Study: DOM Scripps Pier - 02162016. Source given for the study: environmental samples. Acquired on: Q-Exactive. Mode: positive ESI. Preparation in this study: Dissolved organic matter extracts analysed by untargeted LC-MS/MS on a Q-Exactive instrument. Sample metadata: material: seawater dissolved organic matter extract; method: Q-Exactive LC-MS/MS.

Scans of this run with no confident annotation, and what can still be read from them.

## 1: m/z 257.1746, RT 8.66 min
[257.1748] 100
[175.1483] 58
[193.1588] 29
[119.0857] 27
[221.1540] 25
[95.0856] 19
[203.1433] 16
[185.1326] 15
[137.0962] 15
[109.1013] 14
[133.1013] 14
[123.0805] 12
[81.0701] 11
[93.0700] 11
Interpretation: A weak lead: FA 14:2;O2, C14H24O4, [M+H]+.
Peak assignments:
  m/z 81.0701 C6H9+
  m/z 93.0700 C7H9+
  m/z 95.0856 C7H11+
  m/z 109.1013 C8H13+
  m/z 119.0857 C9H11+
  m/z 123.0805 C8H11O+
  m/z 133.1013 C10H13+
  m/z 137.0962 C9H13O+
  m/z 175.1483 C13H19+ (CH6O4 lost)
  m/z 185.1326 C14H17+ (H8O4 lost)
  m/z 193.1588 C13H21O+ (CH2O2 + H2O lost)
  m/z 203.1433 C14H19O+ (3 H2O lost)
  m/z 221.1540 C14H21O2+ (2 H2O lost)
  m/z 257.1748 precursor

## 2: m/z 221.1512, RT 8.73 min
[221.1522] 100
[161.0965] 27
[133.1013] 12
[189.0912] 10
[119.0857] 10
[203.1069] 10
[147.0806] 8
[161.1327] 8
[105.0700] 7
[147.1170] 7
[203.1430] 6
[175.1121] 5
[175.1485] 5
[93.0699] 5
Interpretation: Ion C12H22NaO2+, likely [M+Na]+ of C12H22O2; structure open.

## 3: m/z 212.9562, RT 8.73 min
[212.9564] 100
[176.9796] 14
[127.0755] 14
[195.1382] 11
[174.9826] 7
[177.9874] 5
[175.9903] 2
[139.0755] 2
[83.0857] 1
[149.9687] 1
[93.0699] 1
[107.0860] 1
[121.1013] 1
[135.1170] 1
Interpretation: Mass differences fit HCl to 176.9796.

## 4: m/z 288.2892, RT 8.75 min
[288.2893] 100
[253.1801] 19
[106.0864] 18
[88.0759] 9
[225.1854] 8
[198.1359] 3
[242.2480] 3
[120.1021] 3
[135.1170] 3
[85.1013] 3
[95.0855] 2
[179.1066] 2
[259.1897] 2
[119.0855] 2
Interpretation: Tentative composition C17H38NO2+.
Peak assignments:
  m/z 85.1013 C6H13+
  m/z 95.0855 C7H11+
  m/z 135.1170 C10H15+
  m/z 242.2480 C15H32NO+ (C2H6O lost)
  m/z 288.2893 precursor

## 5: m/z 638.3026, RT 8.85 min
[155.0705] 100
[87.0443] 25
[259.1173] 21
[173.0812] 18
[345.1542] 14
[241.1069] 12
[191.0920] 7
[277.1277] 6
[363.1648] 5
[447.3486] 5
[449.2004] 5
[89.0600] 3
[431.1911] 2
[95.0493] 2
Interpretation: [M+NH4]+ of C28H44O15, probably CC(O)CC(=O)OC(C)CC(=O)OC(C)CC(=O)OC(C)CC(=O)OC(C)CC(=O)OC(C)CC(=O)OC(C)CC(=O)O. Likely class: Carboxylic acids and derivatives.
Peak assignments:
  m/z 87.0443 C4H7O2+
  m/z 155.0705 C8H11O3+
  m/z 173.0812 C8H13O4+
  m/z 191.0920 C8H15O5+
  m/z 241.1069 C12H17O5+
  m/z 259.1173 C12H19O6+
  m/z 277.1277 C12H21O7+
  m/z 345.1542 C16H25O8+
  m/z 363.1648 C16H27O9+
Possible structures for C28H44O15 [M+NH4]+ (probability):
  CC(O)CC(=O)OC(C)CC(=O)OC(C)CC(=O)OC(C)CC(=O)OC(C)CC(=O)OC(C)CC(=O)OC(C)CC(=O)O, p=0.74
  none of these, p=0.26

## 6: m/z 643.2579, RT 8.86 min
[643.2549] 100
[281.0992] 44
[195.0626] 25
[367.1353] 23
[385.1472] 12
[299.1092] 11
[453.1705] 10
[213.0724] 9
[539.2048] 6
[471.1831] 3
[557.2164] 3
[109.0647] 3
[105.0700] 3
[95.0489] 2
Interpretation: [M+Na]+ of C28H44O15, probably CC(O)CC(=O)OC(C)CC(=O)OC(C)CC(=O)OC(C)CC(=O)OC(C)CC(=O)OC(C)CC(=O)OC(C)CC(=O)O. Likely class: Carboxylic acids and derivatives.
Peak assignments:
  m/z 95.0489 C6H7O+
  m/z 105.0700 C8H9+
  m/z 109.0647 C7H9O+
  m/z 195.0626 C8H12NaO4+
  m/z 281.0992 C12H18NaO6+
  m/z 385.1472 C16H26NaO9+
  m/z 471.1831 C20H32NaO11+
  m/z 643.2549 precursor
Possible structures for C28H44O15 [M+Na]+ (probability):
  CC(O)CC(=O)OC(C)CC(=O)OC(C)CC(=O)OC(C)CC(=O)OC(C)CC(=O)OC(C)CC(=O)OC(C)CC(=O)O, p=0.78
  none of these, p=0.22

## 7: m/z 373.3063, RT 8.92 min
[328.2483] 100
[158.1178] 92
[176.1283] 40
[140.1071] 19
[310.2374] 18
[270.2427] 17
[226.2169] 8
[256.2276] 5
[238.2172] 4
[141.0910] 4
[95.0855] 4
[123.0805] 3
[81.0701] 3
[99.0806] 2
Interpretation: Tentative composition C20H41N2O4+.
Peak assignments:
  m/z 140.1071 C8H14NO+
  m/z 158.1178 C8H16NO2+
  m/z 176.1283 C8H18NO3+
  m/z 226.2169 C14H28NO+
  m/z 238.2172 C15H28NO+
  m/z 256.2276 C15H30NO2+
  m/z 270.2427 C16H32NO2+
  m/z 310.2374 C18H32NO3+ (C2H9NO lost)
  m/z 328.2483 C18H34NO4+ (C2H7N lost)

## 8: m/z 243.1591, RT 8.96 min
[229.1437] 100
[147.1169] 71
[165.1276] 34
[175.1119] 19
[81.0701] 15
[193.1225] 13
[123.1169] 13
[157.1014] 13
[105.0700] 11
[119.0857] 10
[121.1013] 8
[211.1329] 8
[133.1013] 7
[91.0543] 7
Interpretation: A weak lead: FA 12:2;O2 methyl ester, C13H22O4, [M+H]+.
Peak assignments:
  m/z 81.0701 C6H9+
  m/z 91.0543 C7H7+
  m/z 105.0700 C8H9+
  m/z 119.0857 C9H11+
  m/z 121.1013 C9H13+
  m/z 123.1169 C9H15+
  m/z 133.1013 C10H13+
  m/z 147.1169 C11H15+ (C2H8O4 lost)
  m/z 157.1014 C12H13+ (CH10O4 lost)
  m/z 165.1276 C11H17O+ (C2H6O3 lost)
  m/z 175.1119 C12H15O+ (CH8O3 lost)
  m/z 193.1225 C12H17O2+ (CH6O2 lost)
  m/z 211.1329 C12H19O3+ (CH4O lost)
  m/z 229.1437 C12H21O4+ (CH2 lost)

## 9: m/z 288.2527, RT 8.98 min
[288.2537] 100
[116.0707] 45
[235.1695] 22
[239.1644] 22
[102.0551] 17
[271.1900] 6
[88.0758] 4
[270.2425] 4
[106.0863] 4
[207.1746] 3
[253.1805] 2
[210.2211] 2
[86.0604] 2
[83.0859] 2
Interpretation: Tentative composition C16H34NO3+. A better scan would help confirm this.
Peak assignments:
  m/z 83.0859 C6H11+
  m/z 86.0604 C4H8NO+
  m/z 88.0758 C4H10NO+
  m/z 102.0551 C4H8NO2+
  m/z 106.0863 C4H12NO2+
  m/z 116.0707 C5H10NO2+
  m/z 207.1746 C14H23O+ (C2H11NO2 lost)
  m/z 210.2211 C14H28N+ (C2H6O3 lost)
  m/z 270.2425 C16H32NO2+ (H2O lost)
  m/z 288.2537 precursor

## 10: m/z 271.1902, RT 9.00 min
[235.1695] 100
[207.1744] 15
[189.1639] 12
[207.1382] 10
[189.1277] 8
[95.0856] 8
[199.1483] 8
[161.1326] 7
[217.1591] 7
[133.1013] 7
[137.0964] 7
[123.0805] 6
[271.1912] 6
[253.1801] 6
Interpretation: A weak lead: FA 15:2;O2, C15H26O4, [M+H]+.
Peak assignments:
  m/z 95.0856 C7H11+
  m/z 123.0805 C8H11O+
  m/z 133.1013 C10H13+
  m/z 137.0964 C9H13O+
  m/z 161.1326 C12H17+
  m/z 189.1277 C13H17O+ (C2H10O3 lost)
  m/z 189.1639 C14H21+ (CH6O4 lost)
  m/z 199.1483 C15H19+ (H8O4 lost)
  m/z 207.1382 C13H19O2+ (C2H8O2 lost)
  m/z 207.1744 C14H23O+ (CH2O2 + H2O lost)
  m/z 217.1591 C15H21O+ (3 H2O lost)
  m/z 235.1695 C15H23O2+ (2 H2O lost)
  m/z 253.1801 C15H25O3+ (H2O lost)
  m/z 271.1912 precursor

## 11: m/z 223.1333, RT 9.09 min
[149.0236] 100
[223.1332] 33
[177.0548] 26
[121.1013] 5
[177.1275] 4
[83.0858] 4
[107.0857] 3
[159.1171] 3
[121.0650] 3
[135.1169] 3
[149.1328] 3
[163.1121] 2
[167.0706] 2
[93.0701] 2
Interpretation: Ion C13H19O3+, likely [M+H]+ of C13H18O3; structure open. Much of the strong signal is not assigned to this ion.

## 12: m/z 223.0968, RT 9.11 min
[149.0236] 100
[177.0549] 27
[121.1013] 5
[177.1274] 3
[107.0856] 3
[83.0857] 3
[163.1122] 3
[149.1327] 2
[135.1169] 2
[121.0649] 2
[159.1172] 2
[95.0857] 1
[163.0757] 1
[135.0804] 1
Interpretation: Tentatively Diethyl phthalate, CCOC(=O)c1ccccc1C(=O)OCC or a related isomer (C12H14O4, [M+H]+).
Peak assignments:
  m/z 121.1013 C9H13+
  m/z 149.0236 C8H5O3+ (C4H10O lost)
  m/z 177.0549 C10H9O3+ (C2H6O lost)
Possible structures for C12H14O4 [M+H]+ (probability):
  Diethyl phthalate, CCOC(=O)c1ccccc1C(=O)OCC, p=0.46
  none of these, p=0.54

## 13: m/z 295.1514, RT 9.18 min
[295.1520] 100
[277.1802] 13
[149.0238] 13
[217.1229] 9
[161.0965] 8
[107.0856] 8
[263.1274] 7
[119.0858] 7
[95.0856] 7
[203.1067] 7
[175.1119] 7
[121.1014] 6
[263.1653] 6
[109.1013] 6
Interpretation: Ion C14H24NaO5+, likely [M+Na]+ of C14H24O5; structure open. Another ion of the same compound would help confirm this.
Peak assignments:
  m/z 95.0856 C7H11+
  m/z 107.0856 C8H11+
  m/z 109.1013 C8H13+
  m/z 119.0858 C9H11+
  m/z 121.1014 C9H13+
  m/z 161.0965 C11H13O+
  m/z 175.1119 C12H15O+
  m/z 203.1067 C13H15O2+ (CH9NaO3 lost)
  m/z 217.1229 C14H17O2+ (H7NaO3 lost)
  m/z 295.1520 precursor

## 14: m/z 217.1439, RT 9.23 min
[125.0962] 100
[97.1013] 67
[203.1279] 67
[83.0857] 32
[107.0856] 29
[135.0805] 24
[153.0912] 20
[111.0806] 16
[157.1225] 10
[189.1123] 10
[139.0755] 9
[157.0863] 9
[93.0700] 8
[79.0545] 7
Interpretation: [M+H]+ of C11H20O4, probably Dimethyl azelate, COC(=O)CCCCCCCC(=O)OC. Likely class: Fatty Acyls.
Peak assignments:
  m/z 79.0545 C6H7+
  m/z 83.0857 C6H11+
  m/z 93.0700 C7H9+
  m/z 97.1013 C7H13+
  m/z 107.0856 C8H11+
  m/z 111.0806 C7H11O+
  m/z 125.0962 C8H13O+ (C3H8O3 lost)
  m/z 135.0805 C9H11O+ (C2H10O3 lost)
  m/z 139.0755 C8H11O2+ (C3H10O2 lost)
  m/z 153.0912 C9H13O2+ (C2H8O2 lost)
  m/z 157.0863 C8H13O3+ (C3H8O lost)
  m/z 157.1225 C9H17O2+ (piece *CCCCCCCC(=O)OC)
  m/z 189.1123 C9H17O4+ (C2H4 lost)
  m/z 203.1279 C10H19O4+ (CH2 lost)
Possible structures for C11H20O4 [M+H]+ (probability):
  Dimethyl azelate, COC(=O)CCCCCCCC(=O)OC, p=0.71
  10-Methoxy-10-oxodecanoic acid, COC(=O)CCCCCCCCC(=O)O, p=0.04
  none of these, p=0.25

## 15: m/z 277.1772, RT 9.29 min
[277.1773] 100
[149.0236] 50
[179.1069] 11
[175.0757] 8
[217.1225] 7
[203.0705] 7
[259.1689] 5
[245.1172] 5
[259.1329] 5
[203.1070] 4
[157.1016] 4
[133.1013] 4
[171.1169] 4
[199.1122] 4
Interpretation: Tentative composition C15H26NaO3+.

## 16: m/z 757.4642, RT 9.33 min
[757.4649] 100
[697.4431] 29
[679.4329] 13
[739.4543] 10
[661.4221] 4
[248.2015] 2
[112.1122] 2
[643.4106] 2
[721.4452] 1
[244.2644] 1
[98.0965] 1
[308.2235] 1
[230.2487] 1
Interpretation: Ion C42H65N2O10+, likely [M+H]+ of C42H64N2O10; structure open.
Peak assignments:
  m/z 112.1122 C7H14N+
  m/z 248.2015 C16H26NO+
  m/z 643.4106 C40H55N2O5+
  m/z 661.4221 C40H57N2O6+ (C2H8O4 lost)
  m/z 679.4329 C40H59N2O7+ (C2H6O3 lost)
  m/z 697.4431 C40H61N2O8+ (C2H4O2 lost)
  m/z 739.4543 C42H63N2O9+ (H2O lost)
  m/z 757.4649 precursor
Possible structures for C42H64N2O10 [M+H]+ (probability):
  CNCCNCC1(O)C2OC(=O)C=C2C2C(CC3(O)C2(C)CCC2C3(O)CC3CC(C(C)C4CCCC4)CCC4C(O)CCC2(C=O)C34OC(C)=O)C1O (in silico), p=0.05
  CNCCNCC1(O)C2OC(=O)C=C2C2C(CC3(OC(C)=O)C2(C)CCC2C3(O)CC3CC(C(C)C4CCCC4)CCC4C(O)CCC2(C=O)C34O)C1O (in silico), p=0.03
  CNCCNCC1(O)C2OC(=O)C=C2C2C(CC3(O)C2(C)CCC2C3(O)CC3CC(C(C)C4CCCC4)CCC4C(OC(C)=O)CCC2(C=O)C34O)C1O (in silico), p=0.03
  none of these, p=0.89

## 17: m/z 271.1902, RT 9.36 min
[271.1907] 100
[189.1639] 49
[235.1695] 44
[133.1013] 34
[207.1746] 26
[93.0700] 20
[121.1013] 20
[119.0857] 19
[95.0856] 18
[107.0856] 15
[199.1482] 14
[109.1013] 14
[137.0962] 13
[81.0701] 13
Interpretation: Ion C15H27O4+, likely [M+H]+ of C15H26O4; structure open. Likely class: Fatty Acyls.
Peak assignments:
  m/z 81.0701 C6H9+
  m/z 93.0700 C7H9+
  m/z 95.0856 C7H11+
  m/z 107.0856 C8H11+
  m/z 109.1013 C8H13+
  m/z 119.0857 C9H11+
  m/z 121.1013 C9H13+
  m/z 133.1013 C10H13+
  m/z 137.0962 C9H13O+
  m/z 189.1639 C14H21+ (CH6O4 lost)
  m/z 199.1482 C15H19+ (H8O4 lost)
  m/z 207.1746 C14H23O+ (CH2O2 + H2O lost)
  m/z 235.1695 C15H23O2+ (2 H2O lost)
  m/z 271.1907 precursor

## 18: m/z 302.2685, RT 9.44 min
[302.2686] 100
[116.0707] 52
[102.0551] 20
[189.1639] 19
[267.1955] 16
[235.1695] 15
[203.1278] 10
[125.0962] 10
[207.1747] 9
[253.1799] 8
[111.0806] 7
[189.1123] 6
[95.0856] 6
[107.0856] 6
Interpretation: Tentatively CCCCCCCCCCCCCNC(C(=O)O)C(C)O or a related isomer (C17H35NO3, [M+H]+).
Peak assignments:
  m/z 95.0856 C7H11+
  m/z 102.0551 C4H8NO2+
  m/z 107.0856 C8H11+
  m/z 111.0806 C7H11O+
  m/z 116.0707 C5H10NO2+
  m/z 125.0962 C8H13O+
  m/z 189.1639 C14H21+
  m/z 207.1747 C14H23O+ (C3H13NO2 lost)
  m/z 302.2686 precursor
Possible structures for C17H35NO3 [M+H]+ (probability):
  CCCCCCCCCCCCCNC(C(=O)O)C(C)O, p=0.66
  none of these, p=0.34

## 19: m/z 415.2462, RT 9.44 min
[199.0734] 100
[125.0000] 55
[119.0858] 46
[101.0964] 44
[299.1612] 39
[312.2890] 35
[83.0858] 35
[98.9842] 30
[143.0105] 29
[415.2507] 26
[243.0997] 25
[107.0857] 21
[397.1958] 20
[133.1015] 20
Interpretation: Likely bis(2-butoxyethyl) 2-(3-hydroxybutoxy)ethyl phosphate, CCCCOCCOP(=O)(OCCOCCCC)OCCOCCC(C)O or a close isomer (C18H39O8P, [M+H]+). Likely class: Organic phosphoric acids and derivatives.
Peak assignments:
  m/z 83.0858 C6H11+
  m/z 98.9842 H4O4P+
  m/z 101.0964 C6H13O+
  m/z 107.0857 C8H11+
  m/z 119.0858 C9H11+
  m/z 125.0000 C2H6O4P+
  m/z 133.1015 C10H13+
  m/z 143.0105 C2H8O5P+
  m/z 199.0734 C6H16O5P+
  m/z 243.0997 C8H20O6P+
  m/z 299.1612 C12H28O6P+
  m/z 415.2507 precursor

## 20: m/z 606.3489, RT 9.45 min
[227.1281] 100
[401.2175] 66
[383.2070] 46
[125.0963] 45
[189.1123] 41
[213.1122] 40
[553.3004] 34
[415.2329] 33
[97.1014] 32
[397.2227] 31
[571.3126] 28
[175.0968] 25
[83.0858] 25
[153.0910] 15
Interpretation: Tentative composition C29H52NO12+.
Peak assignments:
  m/z 83.0858 C6H11+
  m/z 97.1014 C7H13+
  m/z 125.0963 C8H13O+
  m/z 153.0910 C9H13O2+
  m/z 175.0968 C8H15O4+
  m/z 189.1123 C9H17O4+
  m/z 213.1122 C11H17O4+
  m/z 227.1281 C12H19O4+
  m/z 383.2070 C20H31O7+
  m/z 397.2227 C21H33O7+
  m/z 401.2175 C20H33O8+
  m/z 415.2329 C21H35O8+
  m/z 553.3004 C29H45O10+ (2 H2O + NH3 lost)
  m/z 571.3126 C29H47O11+ (H2O + NH3 lost)

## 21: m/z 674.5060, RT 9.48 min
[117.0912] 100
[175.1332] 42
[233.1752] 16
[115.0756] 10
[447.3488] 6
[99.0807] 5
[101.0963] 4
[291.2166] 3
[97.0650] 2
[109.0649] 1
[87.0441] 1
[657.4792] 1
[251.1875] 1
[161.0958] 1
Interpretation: [M+NH4]+ of C33H68O12, probably PPG (11), CC(O)COC(C)COC(C)COC(C)COC(C)COC(C)COC(C)COC(C)COC(C)COC(C)COC(C)CO. Likely class: Organooxygen compounds.
Peak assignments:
  m/z 99.0807 C6H11O+
  m/z 101.0963 C6H13O+
  m/z 115.0756 C6H11O2+
  m/z 117.0912 C6H13O2+
  m/z 175.1332 C9H19O3+
  m/z 233.1752 C12H25O4+
Possible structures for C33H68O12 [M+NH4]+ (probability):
  PPG (11), CC(O)COC(C)COC(C)COC(C)COC(C)COC(C)COC(C)COC(C)COC(C)COC(C)COC(C)CO, p=0.71
  none of these, p=0.29

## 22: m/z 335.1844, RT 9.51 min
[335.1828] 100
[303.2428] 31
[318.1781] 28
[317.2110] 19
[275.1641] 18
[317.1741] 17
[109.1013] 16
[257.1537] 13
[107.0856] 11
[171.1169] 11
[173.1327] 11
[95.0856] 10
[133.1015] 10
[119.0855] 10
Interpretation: Mass differences fit H2O to 317.1741, C2H4O2 to 275.1641, C6H10O5 to 173.1327. Low-mass fragments fit 173.1327 C13H17+, 171.1169 C13H15+, 133.1015 C10H13+, 119.0855 C9H11+, 109.1013 C8H13+, 107.0856 C8H11+, 95.0856 C7H11+.

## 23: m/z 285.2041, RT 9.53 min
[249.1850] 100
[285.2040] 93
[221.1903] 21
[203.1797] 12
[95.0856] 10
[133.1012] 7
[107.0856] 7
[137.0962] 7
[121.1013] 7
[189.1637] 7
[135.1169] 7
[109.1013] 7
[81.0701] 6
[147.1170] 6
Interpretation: Ion formula C14H30NaO4+; adduct and structure open. Another ion of the same compound would help confirm this.

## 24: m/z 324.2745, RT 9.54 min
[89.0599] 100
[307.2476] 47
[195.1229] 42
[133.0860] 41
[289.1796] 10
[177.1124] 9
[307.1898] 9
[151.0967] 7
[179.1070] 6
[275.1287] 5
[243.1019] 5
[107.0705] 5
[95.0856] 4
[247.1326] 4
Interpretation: [M+NH4]+ of C16H34O5; best candidate, uncertain: CCCCCCCCOCCOCCOCCOCCO. Likely class: Organooxygen compounds.
Peak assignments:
  m/z 89.0599 C4H9O2+
  m/z 95.0856 C7H11+
  m/z 107.0705 C4H11O3+
  m/z 133.0860 C6H13O3+
  m/z 151.0967 C6H15O4+
  m/z 177.1124 C8H17O4+
  m/z 195.1229 C8H19O5+
  m/z 307.2476 C16H35O5+ (NH3 lost)
Possible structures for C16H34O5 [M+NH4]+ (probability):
  CCCCCCCCOCCOCCOCCOCCO, p=0.69
  none of these, p=0.31

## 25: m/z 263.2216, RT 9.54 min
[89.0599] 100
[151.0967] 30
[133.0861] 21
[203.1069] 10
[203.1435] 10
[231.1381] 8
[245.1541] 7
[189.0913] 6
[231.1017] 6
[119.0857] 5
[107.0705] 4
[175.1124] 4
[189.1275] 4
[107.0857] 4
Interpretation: Tentatively 2-[2-(2-octoxyethoxy)ethoxy]ethanol, CCCCCCCCOCCOCCOCCO or a related isomer (C14H30O4, [M+H]+). Likely class: Organooxygen compounds.
Peak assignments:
  m/z 107.0705 C4H11O3+
  m/z 119.0857 C9H11+
  m/z 151.0967 C6H15O4+
Possible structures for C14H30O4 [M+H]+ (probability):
  2-[2-(2-octoxyethoxy)ethoxy]ethanol, CCCCCCCCOCCOCCOCCO, p=0.20
  none of these, p=0.80

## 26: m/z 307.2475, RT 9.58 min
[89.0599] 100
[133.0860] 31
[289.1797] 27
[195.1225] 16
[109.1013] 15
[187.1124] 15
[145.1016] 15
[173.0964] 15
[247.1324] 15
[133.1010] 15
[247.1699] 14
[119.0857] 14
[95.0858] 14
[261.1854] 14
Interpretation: Ion C16H35O5+, likely [M+H]+ of C16H34O5; structure open. A better scan would help confirm this.
Peak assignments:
  m/z 89.0599 C4H9O2+
  m/z 95.0858 C7H11+
  m/z 109.1013 C8H13+
  m/z 119.0857 C9H11+
  m/z 133.0860 C6H13O3+
  m/z 133.1010 C10H13+
  m/z 145.1016 C11H13+
  m/z 195.1225 C8H19O5+

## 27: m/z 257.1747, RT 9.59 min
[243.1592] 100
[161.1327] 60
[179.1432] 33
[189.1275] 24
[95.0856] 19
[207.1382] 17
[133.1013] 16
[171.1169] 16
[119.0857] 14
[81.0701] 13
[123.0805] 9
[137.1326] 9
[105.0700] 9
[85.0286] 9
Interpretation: A weak lead: FA 13:2;O2 methyl ester, C14H24O4, [M+H]+.
Peak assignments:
  m/z 81.0701 C6H9+
  m/z 85.0286 C4H5O2+
  m/z 95.0856 C7H11+
  m/z 105.0700 C8H9+
  m/z 119.0857 C9H11+
  m/z 123.0805 C8H11O+
  m/z 133.1013 C10H13+
  m/z 137.1326 C10H17+
  m/z 161.1327 C12H17+ (C2H8O4 lost)
  m/z 171.1169 C13H15+ (CH10O4 lost)
  m/z 179.1432 C12H19O+ (C2H6O3 lost)
  m/z 189.1275 C13H17O+ (CH8O3 lost)
  m/z 207.1382 C13H19O2+ (CH6O2 lost)
  m/z 243.1592 C13H23O4+ (CH2 lost)

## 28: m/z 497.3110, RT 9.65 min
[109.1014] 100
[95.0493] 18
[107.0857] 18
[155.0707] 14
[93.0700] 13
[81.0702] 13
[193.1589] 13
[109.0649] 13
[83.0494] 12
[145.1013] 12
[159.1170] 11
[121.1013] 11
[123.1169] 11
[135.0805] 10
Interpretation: Ion C27H45O8+, likely [M+H]+ of C27H44O8; structure open.
Peak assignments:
  m/z 81.0702 C6H9+
  m/z 83.0494 C5H7O+
  m/z 93.0700 C7H9+
  m/z 95.0493 C6H7O+
  m/z 107.0857 C8H11+
  m/z 109.0649 C7H9O+
  m/z 109.1014 C8H13+
  m/z 121.1013 C9H13+
  m/z 123.1169 C9H15+
  m/z 135.0805 C9H11O+
  m/z 145.1013 C11H13+
  m/z 155.0707 C8H11O3+
  m/z 159.1170 C12H15+
  m/z 193.1589 C13H21O+

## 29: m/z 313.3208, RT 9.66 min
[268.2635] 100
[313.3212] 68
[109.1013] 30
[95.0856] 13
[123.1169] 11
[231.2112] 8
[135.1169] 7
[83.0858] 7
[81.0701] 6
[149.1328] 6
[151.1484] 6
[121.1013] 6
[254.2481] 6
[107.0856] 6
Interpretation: Tentatively N-[3-(dimethylamino)propyl]tetradecanamide, CCCCCCCCCCCCCC(=O)NCCCN(C)C or a related isomer (C19H40N2O, [M+H]+).
Peak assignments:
  m/z 81.0701 C6H9+
  m/z 83.0858 C6H11+
  m/z 95.0856 C7H11+
  m/z 107.0856 C8H11+
  m/z 109.1013 C8H13+
  m/z 121.1013 C9H13+
  m/z 123.1169 C9H15+
  m/z 135.1169 C10H15+
  m/z 149.1328 C11H17+
  m/z 151.1484 C11H19+
  m/z 254.2481 C16H32NO+ (C3H9N lost)
  m/z 268.2635 C17H34NO+ (C2H7N lost)
  m/z 313.3212 precursor
Possible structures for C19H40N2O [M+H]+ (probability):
  N-[3-(dimethylamino)propyl]tetradecanamide, CCCCCCCCCCCCCC(=O)NCCCN(C)C, p=0.56
  none of these, p=0.44
